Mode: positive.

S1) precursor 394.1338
60.0449 [15] "C2H6NO+" / 84.0809 [10] "C5H10N+" / 86.0966 [15] "C5H12N+" / 134.0601 [15] "C8H8NO+" / 150.0551 [25] "C8H8NO2+" /
151.0391 [37] "C8H7O3+" / 178.0500 [30] "C9H8NO3+" / 179.0340 [100] "C9H7O4+" / 180.0375 [11] / 182.0451 [15] "C8H8NO4+" /
196.0604 [34] "C9H10NO4+" / 197.0447 [10] "C9H9O5+" / 220.0609 [10] / 238.0711 [21] / 316.1025 [15] "C13H18NO8+ (loss of C2H6O3)" /
339.1552 [14] / 358.1138 [20] "C15H20NO9+ (loss of 2 H2O)" / 376.1242 [24] "C15H22NO10+ (loss of H2O)"
Annotation: Tentatively CC(=O)NC1C(O)CC(O)(C(=O)O)OC1C(OC(C)=O)C(O)COC(C)=O or a related isomer (C15H23NO11, [M+H]+). Estimated probability 0.51. tR 0.4 min.
Ranked candidates for C15H23NO11 [M+H]+: CC(=O)NC1C(O)CC(O)(C(=O)O)OC1C(OC(C)=O)C(O)COC(C)=O: 0.37 | CC(=O)NC1C(O)CC(O)(C(=O)O)OC1C(O)C(COC(C)=O)OC(C)=O: 0.14 | CC(=O)NC(C(O)CC(=O)C(=O)O)C(O)C(OC(C)=O)C(O)COC(C)=O: 0.06 | CC(=O)NC(C(O)CC(=O)C(=O)O)C(O)C(O)C(COC(C)=O)OC(C)=O: 0.04 | none of these: 0.39

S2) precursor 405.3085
81.0702 [6] "C6H9+" / 93.0700 [4] "C7H9+" / 95.0856 [8] "C7H11+" / 97.1015 [4] "C7H13+" / 107.0858 [4] "C8H11+" /
109.1013 [8] "C8H13+" / 125.0960 [5] "C8H13O+" / 135.0804 [5] "C9H11O+" / 173.1176 [7] "C9H17O3+" / 189.1121 [11] /
243.1384 [8] / 333.2193 [4] / 351.2317 [8] / 369.2420 [13] / 370.2475 [4] /
387.2548 [8] / 388.2530 [4] / 405.3094 [100] "precursor"
Annotation: Likely formula C22H42N2O3 ([M+Na]+, ion C22H42N2NaO3+). This ion alone may not settle the call. Estimated probability 0.89. tR 4.0 min.

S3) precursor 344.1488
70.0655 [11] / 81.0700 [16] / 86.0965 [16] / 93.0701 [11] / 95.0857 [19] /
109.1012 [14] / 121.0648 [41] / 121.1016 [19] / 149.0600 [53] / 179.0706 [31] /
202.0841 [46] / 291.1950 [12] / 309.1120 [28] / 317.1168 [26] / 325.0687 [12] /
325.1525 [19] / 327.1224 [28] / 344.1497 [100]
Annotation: Ranked ion formulas (unconfirmed): C19H22NO5+ 0.83. Assuming C19H22NO5+: peaks explained: 327.1224 C19H19O5+, 309.1120 C19H17O4+, 179.0706 C10H11O3+, 149.0600 C9H9O2+, 121.1016 C9H13+, 121.0648 C8H9O+, 109.1012 C8H13+, 95.0857 C7H11+, 93.0701 C7H9+, 81.0700 C6H9+. Losses from the precursor: NH3 to 327.1224, H2O + NH3 to 309.1120. tR 3.1 min.

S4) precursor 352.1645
70.0656 [34] "C4H8N+" / 84.0809 [53] "C5H10N+" / 86.0966 [27] "C5H12N+" / 120.0809 [37] "C8H10N+" / 130.0653 [41] "C9H8N+" /
132.0810 [24] "C9H10N+" / 144.0809 [59] "C10H10N+" / 146.0599 [16] "C9H8NO+" / 159.0918 [100] "C10H11N2+" / 160.0956 [15] /
170.0603 [21] "C11H8NO+" / 222.1128 [20] "C12H16NO3+" / 269.1901 [18] / 289.1908 [22] / 307.2017 [28] /
333.2055 [16] / 334.2101 [15] / 335.1389 [24] "C20H19N2O3+ (loss of NH3)"
Annotation: [M+H]+ of C20H21N3O3; probably Trp-Phe, NC(Cc1c[nH]c2ccccc12)C(=O)NC(Cc1ccccc1)C(=O)O or a near isomer. Estimated probability 0.80. tR 2.7 min.
Ranked candidates for C20H21N3O3 [M+H]+: Trp-Phe, NC(Cc1c[nH]c2ccccc12)C(=O)NC(Cc1ccccc1)C(=O)O: 0.80 | H-phe-trp-oh, NC(Cc1ccccc1)C(=O)NC(Cc1c[nH]c2ccccc12)C(=O)O: 0.04 | none of these: 0.16

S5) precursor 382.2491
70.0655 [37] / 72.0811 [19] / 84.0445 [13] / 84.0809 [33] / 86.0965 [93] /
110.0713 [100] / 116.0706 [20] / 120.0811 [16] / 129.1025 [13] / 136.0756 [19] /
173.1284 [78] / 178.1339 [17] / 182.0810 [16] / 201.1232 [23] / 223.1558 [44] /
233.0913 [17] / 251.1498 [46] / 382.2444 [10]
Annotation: Small ions: 120.0811 C8H10N+, 116.0706 C5H10NO2+, 86.0965 C5H12N+, 84.0809 C5H10N+, 84.0445 C4H6NO+, 72.0811 C4H10N+, 70.0655 C4H8N+. Often a marker: 120.0811 (phenylalanine immonium), 86.0965 (leucine or isoleucine immonium), 84.0809 (lysine or pipecolate immonium); isomers are possible. tR 1.7 min.

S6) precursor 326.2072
70.0655 [88] "C4H8N+" / 72.0812 [14] "C4H10N+" / 84.0445 [4] "C4H6NO+" / 84.0810 [28] "C5H10N+" / 86.0966 [37] "C5H12N+" /
98.0603 [5] "C5H8NO+" / 110.0715 [10] "C5H8N3+" / 116.0707 [34] "C5H10NO2+" / 127.0391 [13] "C6H7O3+" / 129.1025 [14] "C6H13N2O+" /
136.0753 [5] "C8H10NO+" / 183.1495 [25] "C10H19N2O+" / 211.1441 [37] "C11H19N2O2+" / 212.0648 [11] / 213.1235 [100] "C10H17N2O3+" /
214.1258 [5] / 326.2089 [12] "precursor"
Annotation: Tentatively Ile-Pro-Pro, CCC(C)C(N)C(=O)N1CCCC1C(=O)N1CCCC1C(=O)O or a related isomer (C16H27N3O4, [M+H]+). Estimated probability 0.55. tR 0.7 min.
Ranked candidates for C16H27N3O4 [M+H]+: Ile-Pro-Pro, CCC(C)C(N)C(=O)N1CCCC1C(=O)N1CCCC1C(=O)O: 0.55 | Leu-Pro-Pro, CC(C)CC(N)C(=O)N1CCCC1C(=O)N1CCCC1C(=O)O: 0.13 | none of these: 0.32

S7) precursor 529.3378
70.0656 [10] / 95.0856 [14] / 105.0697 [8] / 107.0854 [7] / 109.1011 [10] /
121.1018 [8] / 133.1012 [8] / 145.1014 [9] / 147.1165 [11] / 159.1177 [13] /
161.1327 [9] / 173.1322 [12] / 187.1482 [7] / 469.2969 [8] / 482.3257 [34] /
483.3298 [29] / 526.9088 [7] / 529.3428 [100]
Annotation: Ranked ion formulas (unconfirmed): C29H45N4O5+ 0.10. Small ions: 161.1327 C12H17+, 159.1177 C12H15+, 147.1165 C11H15+, 145.1014 C11H13+, 133.1012 C10H13+, 121.1018 C9H13+, 109.1011 C8H13+, 107.0854 C8H11+, 105.0697 C8H9+, 95.0856 C7H11+, 70.0656 C4H8N+. Often a marker: 70.0656 (proline immonium); isomers are possible. tR 4.1 min.

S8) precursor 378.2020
70.0291 [14] "C3H4NO+" / 70.0656 [90] "C4H8N+" / 72.0811 [54] "C4H10N+" / 84.0448 [26] "C4H6NO+" / 84.0810 [59] "C5H10N+" /
86.0966 [77] "C5H12N+" / 102.0547 [9] "C4H8NO2+" / 104.0531 [9] / 110.0718 [9] "C5H8N3+" / 116.0707 [100] "C5H10NO2+" /
120.0809 [63] "C8H10N+" / 129.1022 [27] "C6H13N2O+" / 130.0861 [9] "C6H12NO2+" / 136.0756 [54] "C8H10NO+" / 140.0685 [39] /
169.1335 [10] "C9H17N2O+" / 235.1437 [29] "C13H19N2O2+" / 378.2025 [10] "precursor"
Annotation: Tentatively Val-Tyr-Pro, CC(C)C(N)C(=O)NC(Cc1ccc(O)cc1)C(=O)N1CCCC1C(=O)O or a related isomer (C19H27N3O5, [M+H]+). Class: Carboxylic acids and derivatives. Estimated probability 0.52. tR 1.5 min.
Ranked candidates for C19H27N3O5 [M+H]+: Val-Tyr-Pro, CC(C)C(N)C(=O)NC(Cc1ccc(O)cc1)C(=O)N1CCCC1C(=O)O: 0.25 | Tyr-Val-Pro, CC(C)C(NC(=O)C(N)Cc1ccc(O)cc1)C(=O)N1CCCC1C(=O)O: 0.21 | none of these: 0.54

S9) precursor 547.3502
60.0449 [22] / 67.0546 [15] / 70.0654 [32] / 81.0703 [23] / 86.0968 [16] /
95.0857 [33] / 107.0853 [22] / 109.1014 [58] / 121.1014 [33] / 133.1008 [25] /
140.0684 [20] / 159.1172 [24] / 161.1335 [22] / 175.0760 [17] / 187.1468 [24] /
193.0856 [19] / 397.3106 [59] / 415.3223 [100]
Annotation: Ranked ion formulas (unconfirmed): C27H52N2O7P+ 0.09. Small ions: 161.1335 C12H17+, 159.1172 C12H15+, 121.1014 C9H13+, 109.1014 C8H13+, 107.0853 C8H11+, 95.0857 C7H11+, 86.0968 C5H12N+, 81.0703 C6H9+, 70.0654 C4H8N+, 67.0546 C5H7+, 60.0449 C2H6NO+. Often a marker: 86.0968 (leucine or isoleucine immonium), 70.0654 (proline immonium); isomers are possible. tR 4.1 min.

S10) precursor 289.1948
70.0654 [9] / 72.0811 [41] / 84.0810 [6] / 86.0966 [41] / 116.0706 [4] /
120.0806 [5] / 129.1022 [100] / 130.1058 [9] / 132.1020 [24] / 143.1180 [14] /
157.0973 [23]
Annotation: Likely formula C13H25N3O4 ([M+H]+, ion C13H26N3O4+). What was isolated is the M+1 isotope of that ion. Estimated probability 0.86. tR 1.7 min.

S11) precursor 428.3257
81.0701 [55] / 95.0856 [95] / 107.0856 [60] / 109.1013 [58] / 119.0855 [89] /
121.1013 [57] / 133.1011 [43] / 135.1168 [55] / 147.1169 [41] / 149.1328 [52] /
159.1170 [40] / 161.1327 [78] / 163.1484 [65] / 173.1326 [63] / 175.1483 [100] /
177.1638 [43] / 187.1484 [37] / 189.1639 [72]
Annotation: Ion formula probably C28H43O3+. What was isolated is the M+1 isotope of that ion. Estimated probability 0.57. tR 4.4 min.

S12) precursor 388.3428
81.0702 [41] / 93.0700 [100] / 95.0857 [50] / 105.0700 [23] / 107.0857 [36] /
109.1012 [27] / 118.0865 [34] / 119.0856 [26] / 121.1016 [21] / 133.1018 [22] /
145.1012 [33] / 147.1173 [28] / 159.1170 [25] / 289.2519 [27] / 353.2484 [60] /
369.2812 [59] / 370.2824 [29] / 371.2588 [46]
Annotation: Small ions: 159.1170 C12H15+, 147.1173 C11H15+, 145.1012 C11H13+, 133.1018 C10H13+, 121.1016 C9H13+, 119.0856 C9H11+, 118.0865 C5H12NO2+, 109.1012 C8H13+, 107.0857 C8H11+, 105.0700 C8H9+, 95.0857 C7H11+, 93.0700 C7H9+, 81.0702 C6H9+. tR 3.9 min.

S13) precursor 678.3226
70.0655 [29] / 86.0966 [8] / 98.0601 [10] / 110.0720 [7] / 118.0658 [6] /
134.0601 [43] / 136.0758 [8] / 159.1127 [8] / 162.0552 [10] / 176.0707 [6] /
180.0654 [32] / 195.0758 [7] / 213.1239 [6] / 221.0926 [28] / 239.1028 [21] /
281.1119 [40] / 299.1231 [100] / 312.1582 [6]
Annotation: Small ions: 118.0658 C8H8N+, 86.0966 C5H12N+, 70.0655 C4H8N+. Often a marker: 70.0655 (proline immonium); isomers are possible. tR 1.7 min.

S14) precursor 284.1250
70.0654 [21] "C4H8N+" / 72.0812 [13] "C4H10N+" / 84.0809 [27] "C5H10N+" / 86.0967 [24] "C5H12N+" / 110.0713 [15] "C5H8N3+" /
136.0760 [15] "C8H10NO+" / 152.0339 [13] "C7H6NO3+" / 180.0660 [23] "C9H10NO3+" / 182.0811 [19] "C9H12NO3+" / 203.0818 [33] "C11H11N2O2+ (loss of CH7NO3)" /
208.0607 [33] "C10H10NO4+ (loss of C2H8N2O)" / 222.0766 [13] "C11H12NO4+ (loss of CH6N2O)" / 225.0876 [17] "C10H13N2O4+ (loss of C2H5NO)" / 232.0604 [17] / 249.0870 [100] "C12H13N2O4+ (loss of H2O + NH3)" /
250.0705 [36] / 267.0973 [26] "C12H15N2O5+ (loss of NH3)" / 284.1227 [18] "precursor"
Annotation: Ion formula probably C12H18N3O5+. A better scan would help confirm this. Estimated probability 0.78. tR 0.7 min.

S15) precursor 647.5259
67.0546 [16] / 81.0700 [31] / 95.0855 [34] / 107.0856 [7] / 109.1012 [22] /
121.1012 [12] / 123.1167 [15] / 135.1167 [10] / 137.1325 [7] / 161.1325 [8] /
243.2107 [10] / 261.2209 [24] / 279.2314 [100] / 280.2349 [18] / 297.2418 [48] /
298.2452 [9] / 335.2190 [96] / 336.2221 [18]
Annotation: Small ions: 161.1325 C12H17+, 137.1325 C10H17+, 135.1167 C10H15+, 123.1167 C9H15+, 121.1012 C9H13+, 109.1012 C8H13+, 107.0856 C8H11+, 95.0855 C7H11+, 81.0700 C6H9+, 67.0546 C5H7+. tR 4.9 min.

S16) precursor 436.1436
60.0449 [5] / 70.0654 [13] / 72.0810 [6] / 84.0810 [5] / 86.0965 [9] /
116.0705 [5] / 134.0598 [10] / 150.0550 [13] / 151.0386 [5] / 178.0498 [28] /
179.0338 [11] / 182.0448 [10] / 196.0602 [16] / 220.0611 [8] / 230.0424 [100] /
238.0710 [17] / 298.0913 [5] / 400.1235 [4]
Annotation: Ranked ion formulas (unconfirmed): C17H26NO12+ 0.78. Assuming C17H26NO12+: assigned ions: 400.1235 C17H22NO10+, 298.0913 C13H16NO7+, 238.0710 C11H12NO5+, 220.0611 C11H10NO4+, 196.0602 C9H10NO4+, 182.0448 C8H8NO4+, 179.0338 C9H7O4+, 178.0498 C9H8NO3+, 151.0386 C8H7O3+, 150.0550 C8H8NO2+, 134.0598 C8H8NO+, 116.0705 C5H10NO2+, 86.0965 C5H12N+, 84.0810 C5H10N+, 72.0810 C4H10N+, 70.0654 C4H8N+, 60.0449 C2H6NO+. tR 1.5 min.

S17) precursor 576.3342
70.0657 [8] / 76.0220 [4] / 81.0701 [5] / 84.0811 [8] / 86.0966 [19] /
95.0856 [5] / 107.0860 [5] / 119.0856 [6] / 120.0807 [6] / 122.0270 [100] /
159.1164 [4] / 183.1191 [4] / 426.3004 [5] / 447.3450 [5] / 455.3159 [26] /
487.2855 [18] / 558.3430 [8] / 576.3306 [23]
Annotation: Ranked ion formulas (unconfirmed): C32H50NO6S+ 0.22. Small ions: 120.0807 C8H10N+, 119.0856 C9H11+, 107.0860 C8H11+, 95.0856 C7H11+, 86.0966 C5H12N+, 84.0811 C5H10N+, 81.0701 C6H9+, 70.0657 C4H8N+. Often a marker: 86.0966 (leucine or isoleucine immonium); isomers are possible. tR 3.5 min.

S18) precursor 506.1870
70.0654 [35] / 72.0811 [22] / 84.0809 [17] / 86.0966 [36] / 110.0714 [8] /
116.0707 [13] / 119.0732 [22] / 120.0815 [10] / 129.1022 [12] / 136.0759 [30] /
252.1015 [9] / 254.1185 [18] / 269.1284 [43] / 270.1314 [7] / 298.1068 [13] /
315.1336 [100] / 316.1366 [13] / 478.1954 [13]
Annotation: Losses from the precursor: CO to 478.1954. Small ions: 120.0815 C8H10N+, 116.0707 C5H10NO2+, 86.0966 C5H12N+, 84.0809 C5H10N+, 72.0811 C4H10N+, 70.0654 C4H8N+. Often a marker: 86.0966 (leucine or isoleucine immonium), 84.0809 (lysine or pipecolate immonium), 70.0654 (proline immonium); isomers are possible. tR 2.0 min.

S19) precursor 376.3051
67.0545 [32] "C5H7+" / 71.0494 [48] "C4H7O+" / 71.0858 [19] "C5H11+" / 81.0700 [39] "C6H9+" / 95.0856 [26] "C7H11+" /
97.1011 [26] "C7H13+" / 107.0855 [18] "C8H11+" / 109.1012 [57] "C8H13+" / 125.0963 [26] "C8H13O+" / 155.1064 [35] "C9H15O2+" /
159.1163 [20] "C12H15+" / 173.1175 [100] "C9H17O3+" / 187.1327 [70] "C10H19O3+" / 203.1284 [21] "C10H19O4+" / 208.0968 [24] /
228.1391 [20] / 277.2165 [31] "C18H29O2+ (loss of C2H13NO3)" / 334.2071 [23]
Annotation: Likely formula C20H38O5 ([M+NH4]+, ion C20H42NO5+). Estimated probability 0.87. tR 5.0 min.

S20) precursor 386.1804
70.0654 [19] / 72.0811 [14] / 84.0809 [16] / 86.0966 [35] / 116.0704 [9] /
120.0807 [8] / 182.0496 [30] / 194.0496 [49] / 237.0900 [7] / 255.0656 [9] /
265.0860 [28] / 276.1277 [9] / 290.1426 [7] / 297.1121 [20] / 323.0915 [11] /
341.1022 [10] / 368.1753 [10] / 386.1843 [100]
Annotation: Small ions: 120.0807 C8H10N+, 116.0704 C5H10NO2+, 86.0966 C5H12N+, 84.0809 C5H10N+, 72.0811 C4H10N+, 70.0654 C4H8N+. Often a marker: 120.0807 (phenylalanine immonium), 86.0966 (leucine or isoleucine immonium), 84.0809 (lysine or pipecolate immonium); isomers are possible. tR 2.6 min.

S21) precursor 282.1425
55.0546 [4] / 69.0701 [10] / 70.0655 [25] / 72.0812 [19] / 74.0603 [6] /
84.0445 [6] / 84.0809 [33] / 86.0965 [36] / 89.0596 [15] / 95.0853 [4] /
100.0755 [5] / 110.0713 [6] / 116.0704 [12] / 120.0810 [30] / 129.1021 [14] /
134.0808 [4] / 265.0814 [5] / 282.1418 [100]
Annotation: Ranked ion formulas (unconfirmed): C13H20N3O4+ 0.54. If right, neutral C13H19N3O4, [M+H]+. Assuming C13H20N3O4+: assigned ions: 134.0808 C5H12NO3+, 129.1021 C6H13N2O+, 120.0810 C8H10N+, 116.0704 C5H10NO2+, 110.0713 C5H8N3+, 100.0755 C5H10NO+, 95.0853 C7H11+, 89.0596 C4H9O2+, 86.0965 C5H12N+, 84.0809 C5H10N+, 84.0445 C4H6NO+, 74.0603 C3H8NO+, 72.0812 C4H10N+, 70.0655 C4H8N+, 69.0701 C5H9+, 55.0546 C4H7+. tR 1.6 min.

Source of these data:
Organism: Mus musculus
Mass spectrometer: Q Exactive
Study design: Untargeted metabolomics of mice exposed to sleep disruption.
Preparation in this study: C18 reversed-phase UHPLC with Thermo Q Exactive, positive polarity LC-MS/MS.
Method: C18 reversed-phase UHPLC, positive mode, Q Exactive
Strain: C57BL/6N
Treatment: sleep disruption (group not specified)
Dataset: ONR MouseStudy
Tags: Sleep disruption
Repository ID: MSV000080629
